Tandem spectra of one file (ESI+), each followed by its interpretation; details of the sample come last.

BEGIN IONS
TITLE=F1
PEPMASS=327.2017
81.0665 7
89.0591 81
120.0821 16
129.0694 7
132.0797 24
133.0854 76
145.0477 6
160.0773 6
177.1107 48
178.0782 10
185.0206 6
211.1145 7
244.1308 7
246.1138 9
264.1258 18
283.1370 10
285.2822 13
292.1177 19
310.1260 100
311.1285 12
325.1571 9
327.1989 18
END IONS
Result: Small ions: 133.0854 C6H13O3+, 89.0591 C4H9O2+. Possible markers: 133.0854 (polyethylene glycol unit), 89.0591 (polyethylene glycol unit). No confident formula. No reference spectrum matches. Retention 0.7 min.

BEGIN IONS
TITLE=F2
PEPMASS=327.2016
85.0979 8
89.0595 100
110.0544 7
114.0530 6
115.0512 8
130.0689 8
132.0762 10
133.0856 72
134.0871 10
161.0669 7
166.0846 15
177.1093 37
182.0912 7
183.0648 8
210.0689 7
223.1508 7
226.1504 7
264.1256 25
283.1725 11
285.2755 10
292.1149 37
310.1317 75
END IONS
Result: Ion formula probably C14H31O8+. A better scan would help confirm this. Retention 0.7 min.

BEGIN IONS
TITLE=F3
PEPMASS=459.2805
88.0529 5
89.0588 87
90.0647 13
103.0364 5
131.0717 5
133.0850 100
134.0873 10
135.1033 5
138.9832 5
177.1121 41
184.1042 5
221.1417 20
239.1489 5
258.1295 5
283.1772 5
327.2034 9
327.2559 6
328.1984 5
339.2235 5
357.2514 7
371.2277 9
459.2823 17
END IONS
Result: Likely decaethylene glycol, OCCOCCOCCOCCOCCOCCOCCOCCOCCOCCO (C20H42O11, [M+H]+). Likely class: Organooxygen compounds. A better scan would help confirm this. Confidence 0.79. Retention 0.8 min.
Candidates for C20H42O11 [M+H]+, with the chance of each: decaethylene glycol, OCCOCCOCCOCCOCCOCCOCCOCCOCCOCCO (0.79); something else (0.21)
Peak formulas, by exact mass: 89.0588 C4H9O2+ (piece *CCOCCO); 133.0850 C6H13O3+ (piece *CCOCCOCCO); 177.1121 C8H17O4+ (piece *CCOCCOCCOCCO); 239.1489 C10H23O6+ (piece *OCCOCCOCCOCCOCCO); 459.2823 C20H43O11+ (precursor)

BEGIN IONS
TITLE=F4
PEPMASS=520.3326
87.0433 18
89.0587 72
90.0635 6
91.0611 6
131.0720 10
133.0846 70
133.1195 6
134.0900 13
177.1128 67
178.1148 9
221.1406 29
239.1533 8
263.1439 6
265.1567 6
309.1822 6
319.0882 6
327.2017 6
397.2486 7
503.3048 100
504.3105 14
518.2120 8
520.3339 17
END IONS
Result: Composition C22H50NO12+; not identified further. A better scan would help confirm this. Confidence 0.95. Retention 0.8 min.
Peak formulas, by exact mass: 87.0433 C4H7O2+; 89.0587 C4H9O2+; 133.0846 C6H13O3+; 221.1406 C13H19NO2+•; 265.1567 C19H21O+; 503.3048 C22H47O12+ loss of NH3; 520.3339 C22H50NO12+ (precursor)

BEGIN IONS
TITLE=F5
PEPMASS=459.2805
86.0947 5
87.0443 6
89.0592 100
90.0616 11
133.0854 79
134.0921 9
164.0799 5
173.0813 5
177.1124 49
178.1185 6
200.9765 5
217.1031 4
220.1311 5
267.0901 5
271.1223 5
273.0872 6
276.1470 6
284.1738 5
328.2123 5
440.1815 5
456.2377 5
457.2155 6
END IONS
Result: Likely decaethylene glycol, OCCOCCOCCOCCOCCOCCOCCOCCOCCOCCO (C20H42O11, [M+H]+). A better scan would help confirm this. Confidence 0.75. Retention 0.7 min.
Candidates for C20H42O11 [M+H]+, with the chance of each: decaethylene glycol, OCCOCCOCCOCCOCCOCCOCCOCCOCCOCCO (0.75); something else (0.25)
Peak formulas, by exact mass: 87.0443 C4H7O2+; 89.0592 C4H9O2+ (piece *CCOCCO); 133.0854 C6H13O3+ (piece *CCOCCOCCO); 177.1124 C8H17O4+ (piece *CCOCCOCCOCCO)

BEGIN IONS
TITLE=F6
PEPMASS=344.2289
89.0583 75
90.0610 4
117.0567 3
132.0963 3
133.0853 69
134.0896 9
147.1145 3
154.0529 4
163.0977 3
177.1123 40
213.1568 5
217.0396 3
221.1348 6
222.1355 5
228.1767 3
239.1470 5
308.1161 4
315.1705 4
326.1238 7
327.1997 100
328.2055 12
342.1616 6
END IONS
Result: [M+NH4]+ of C14H30O8: heptaethylene glycol, OCCOCCOCCOCCOCCOCCOCCO. A better scan would help confirm this. Confidence 0.93. Retention 0.7 min.
Candidates for C14H30O8 [M+NH4]+, with the chance of each: heptaethylene glycol, OCCOCCOCCOCCOCCOCCOCCO (0.93); something else (0.07)
Peak formulas, by exact mass: 133.0853 C6H13O3+ (piece *CCOCCOCCO); 177.1123 C8H17O4+ (piece *CCOCCOCCOCCO); 239.1470 C10H23O6+ (piece *OCCOCCOCCOCCOCCO); 327.1997 C14H31O8+ loss of NH3

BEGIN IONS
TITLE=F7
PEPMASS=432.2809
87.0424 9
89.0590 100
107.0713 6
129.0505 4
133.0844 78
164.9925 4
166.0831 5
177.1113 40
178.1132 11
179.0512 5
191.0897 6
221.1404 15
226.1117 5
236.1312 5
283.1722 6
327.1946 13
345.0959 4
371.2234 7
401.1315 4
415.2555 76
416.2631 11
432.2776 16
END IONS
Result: Ion formula probably C18H42NO10+. A better scan would help confirm this. Retention 0.7 min.

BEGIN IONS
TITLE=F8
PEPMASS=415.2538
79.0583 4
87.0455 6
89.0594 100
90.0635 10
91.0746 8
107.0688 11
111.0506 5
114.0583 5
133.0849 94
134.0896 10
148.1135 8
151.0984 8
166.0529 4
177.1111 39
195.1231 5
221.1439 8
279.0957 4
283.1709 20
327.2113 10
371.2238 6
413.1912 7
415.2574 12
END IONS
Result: Likely Nonaethylene glycol, OCCOCCOCCOCCOCCOCCOCCOCCOCCO (C18H38O10, [M+H]+). A better scan would help confirm this. Confidence 0.77. Retention 0.7 min.
Candidates for C18H38O10 [M+H]+, with the chance of each: Nonaethylene glycol, OCCOCCOCCOCCOCCOCCOCCOCCOCCO (0.77); OCCOCCOCCOCC(COCCO)COCCOCCOCCO (0.03); something else (0.20)
Peak formulas, by exact mass: 89.0594 C4H9O2+ (piece *CCOCCO); 91.0746 C4H11O2+ (piece *CCOCCO); 133.0849 C6H13O3+ (piece *CCOCCOCCO); 177.1111 C8H17O4+ (piece *CCOCCOCCOCCO)

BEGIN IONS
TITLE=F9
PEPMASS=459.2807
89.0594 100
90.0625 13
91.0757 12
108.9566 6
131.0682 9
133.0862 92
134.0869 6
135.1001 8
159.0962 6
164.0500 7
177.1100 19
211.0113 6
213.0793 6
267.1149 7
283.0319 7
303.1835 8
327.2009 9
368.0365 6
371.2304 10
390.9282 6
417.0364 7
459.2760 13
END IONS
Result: [M+H]+ of C20H42O11; best candidate, uncertain: decaethylene glycol, OCCOCCOCCOCCOCCOCCOCCOCCOCCOCCO. Likely class: Organooxygen compounds. Confidence 0.51. Retention 0.7 min.
Candidates for C20H42O11 [M+H]+, with the chance of each: decaethylene glycol, OCCOCCOCCOCCOCCOCCOCCOCCOCCOCCO (0.51); something else (0.49)
Peak formulas, by exact mass: 89.0594 C4H9O2+; 91.0757 C4H11O2+; 133.0862 C6H13O3+; 135.1001 C6H15O3+; 327.2009 C14H31O8+; 459.2760 C20H43O11+ (precursor)

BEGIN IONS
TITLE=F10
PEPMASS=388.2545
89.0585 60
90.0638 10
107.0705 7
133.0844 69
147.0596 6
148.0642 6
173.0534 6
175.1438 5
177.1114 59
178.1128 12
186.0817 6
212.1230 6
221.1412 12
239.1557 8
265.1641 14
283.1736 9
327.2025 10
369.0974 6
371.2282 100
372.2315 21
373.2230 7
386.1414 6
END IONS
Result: Ion formula probably C16H38NO9+. A better scan would help confirm this. Retention 0.7 min.

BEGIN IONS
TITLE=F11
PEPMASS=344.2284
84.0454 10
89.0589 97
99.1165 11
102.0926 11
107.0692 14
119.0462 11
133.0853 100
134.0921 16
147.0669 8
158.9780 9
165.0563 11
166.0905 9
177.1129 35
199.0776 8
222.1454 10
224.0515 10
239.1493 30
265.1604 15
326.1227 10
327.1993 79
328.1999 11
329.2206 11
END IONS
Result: Likely heptaethylene glycol, OCCOCCOCCOCCOCCOCCOCCO (C14H30O8, [M+NH4]+). Likely class: Organooxygen compounds. A better scan would help confirm this. Confidence 0.78. Retention 0.7 min.
Candidates for C14H30O8 [M+NH4]+, with the chance of each: heptaethylene glycol, OCCOCCOCCOCCOCCOCCOCCO (0.78); something else (0.22)
Peak formulas, by exact mass: 89.0589 C4H9O2+ (piece *CCOCCO); 99.1165 C7H15+; 107.0692 C4H11O3+ (piece *OCCOCCO); 133.0853 C6H13O3+ (piece *CCOCCOCCO); 327.1993 C14H31O8+ loss of NH3

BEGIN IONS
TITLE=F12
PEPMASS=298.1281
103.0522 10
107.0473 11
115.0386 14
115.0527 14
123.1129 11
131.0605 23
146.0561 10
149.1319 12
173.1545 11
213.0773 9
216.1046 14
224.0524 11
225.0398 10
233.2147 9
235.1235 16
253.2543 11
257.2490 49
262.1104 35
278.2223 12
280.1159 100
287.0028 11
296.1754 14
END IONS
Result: Mass differences fit H2O to 280.1159. Small ions: 115.0386 C5H7O3+. No confident formula. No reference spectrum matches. Retention 0.9 min.

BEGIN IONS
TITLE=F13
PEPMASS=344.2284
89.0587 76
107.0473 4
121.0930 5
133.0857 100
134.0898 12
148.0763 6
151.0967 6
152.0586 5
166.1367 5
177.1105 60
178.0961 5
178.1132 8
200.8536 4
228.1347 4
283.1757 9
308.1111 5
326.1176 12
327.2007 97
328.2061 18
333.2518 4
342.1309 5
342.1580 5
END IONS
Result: [M+NH4]+ of C14H30O8: heptaethylene glycol, OCCOCCOCCOCCOCCOCCOCCO. A better scan would help confirm this. Confidence 0.93. Retention 0.7 min.
Candidates for C14H30O8 [M+NH4]+, with the chance of each: heptaethylene glycol, OCCOCCOCCOCCOCCOCCOCCO (0.93); something else (0.07)
Peak formulas, by exact mass: 89.0587 C4H9O2+ (piece *CCOCCO); 133.0857 C6H13O3+ (piece *CCOCCOCCO); 151.0967 C6H15O4+ (piece *OCCOCCOCCO); 177.1105 C8H17O4+ (piece *CCOCCOCCOCCO); 327.2007 C14H31O8+ loss of NH3

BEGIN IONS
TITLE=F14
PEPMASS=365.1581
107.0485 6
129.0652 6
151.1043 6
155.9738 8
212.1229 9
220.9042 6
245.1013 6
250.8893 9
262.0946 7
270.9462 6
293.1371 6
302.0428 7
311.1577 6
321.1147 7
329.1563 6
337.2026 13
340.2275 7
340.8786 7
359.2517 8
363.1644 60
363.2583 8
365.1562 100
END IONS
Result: Small ions: 129.0652 C5H9N2O2+, 107.0485 C7H7O+. No confident formula. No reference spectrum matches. Retention 0.8 min.

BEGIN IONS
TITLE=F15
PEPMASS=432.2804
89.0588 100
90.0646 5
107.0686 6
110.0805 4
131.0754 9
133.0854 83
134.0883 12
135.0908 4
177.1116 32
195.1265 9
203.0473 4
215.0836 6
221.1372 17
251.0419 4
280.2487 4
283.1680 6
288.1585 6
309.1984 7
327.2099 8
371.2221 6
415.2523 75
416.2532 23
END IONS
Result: Likely Nonaethylene glycol, OCCOCCOCCOCCOCCOCCOCCOCCOCCO (C18H38O10, [M+NH4]+). Likely class: Organooxygen compounds. Confidence 0.82. Retention 0.7 min.
Candidates for C18H38O10 [M+NH4]+, with the chance of each: Nonaethylene glycol, OCCOCCOCCOCCOCCOCCOCCOCCOCCO (0.82); something else (0.18)
Peak formulas, by exact mass: 89.0588 C4H9O2+ (piece *CCOCCO); 133.0854 C6H13O3+ (piece *CCOCCOCCO); 177.1116 C8H17O4+ (piece *CCOCCOCCOCCO); 221.1372 C10H21O5+ (piece *CCOCCOCCOCCOCCO); 415.2523 C18H39O10+ loss of NH3

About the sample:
Source: Homo sapiens
Acquired on: maXis
Study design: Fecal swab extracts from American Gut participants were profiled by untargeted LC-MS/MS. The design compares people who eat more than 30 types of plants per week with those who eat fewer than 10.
Material: feces (swab extract)
Extract: 90% ethanol-water
Title: AMG Veg 500 09222016
